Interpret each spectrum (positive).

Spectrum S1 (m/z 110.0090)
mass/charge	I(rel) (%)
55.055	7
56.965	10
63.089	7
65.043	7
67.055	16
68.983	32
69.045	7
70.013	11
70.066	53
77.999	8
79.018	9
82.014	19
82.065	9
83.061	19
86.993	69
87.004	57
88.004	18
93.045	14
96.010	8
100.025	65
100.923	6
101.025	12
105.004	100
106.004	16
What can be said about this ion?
Probably not a sample metabolite as such: magnesium adduct ion, MgC3H4NO2+. Confidence 0.78. Retention 3.5 min.

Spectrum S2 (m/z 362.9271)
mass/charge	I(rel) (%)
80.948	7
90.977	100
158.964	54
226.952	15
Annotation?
Probably not a sample metabolite as such: salt cluster ion, C5H5O10Na6+. Confidence 0.94. Retention 3.6 min.

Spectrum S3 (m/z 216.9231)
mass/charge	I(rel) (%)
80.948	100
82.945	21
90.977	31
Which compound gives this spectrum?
Probably not a sample metabolite as such: salt cluster ion, C2O2ClF3Na3+. Confidence 0.97. Retention 3.6 min.

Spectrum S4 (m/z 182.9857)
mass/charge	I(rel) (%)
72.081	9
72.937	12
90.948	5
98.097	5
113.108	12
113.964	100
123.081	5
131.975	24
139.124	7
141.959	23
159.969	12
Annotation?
Likely inorganic or metal-containing ion. Confidence 0.80. Retention 3.6 min.

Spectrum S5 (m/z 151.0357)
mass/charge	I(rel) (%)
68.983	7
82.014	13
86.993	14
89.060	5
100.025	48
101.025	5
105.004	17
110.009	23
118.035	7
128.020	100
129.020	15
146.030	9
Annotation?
Probably not a sample metabolite as such: magnesium adduct ion, MgC5H7N2O2+. Confidence 0.79. Retention 3.7 min.

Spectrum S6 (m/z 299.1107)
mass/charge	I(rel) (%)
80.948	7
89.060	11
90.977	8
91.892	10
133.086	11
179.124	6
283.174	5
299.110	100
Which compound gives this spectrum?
Ion formula probably C12H20NaO7+. A better scan would help confirm this. Retention 3.7 min.

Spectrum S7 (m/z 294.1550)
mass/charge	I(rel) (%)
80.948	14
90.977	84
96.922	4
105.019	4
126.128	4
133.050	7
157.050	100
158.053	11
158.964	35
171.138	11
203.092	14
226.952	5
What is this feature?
[M+NH4]+ of C12H20O7, probably Triethyl citrate, CCOC(=O)CC(O)(CC(=O)OCC)C(=O)OCC. Much of the strong signal is not assigned to this ion. Retention 3.7 min.

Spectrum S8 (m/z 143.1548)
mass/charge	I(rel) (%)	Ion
72.081	23	C4H10N+
84.960	51
85.076	9	C4H9N2+
98.097	4	C6H12N+
100.112	77	C6H14N+
101.116	5
102.970	8
103.956	5
113.108	4	C6H13N2+
114.115	100
115.119	8
121.966	20
143.155	15	C8H19N2+ precursor
Which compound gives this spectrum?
C8H19N2+; most likely C8H18N2 as [M+H]+. No structure assigned. Confidence 0.75. Retention 3.7 min.

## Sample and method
MS platform: Q Exactive
Sample metadata: run type: blank
Title: U19 T1000 Serum Untargeted Metabolomics
Tags: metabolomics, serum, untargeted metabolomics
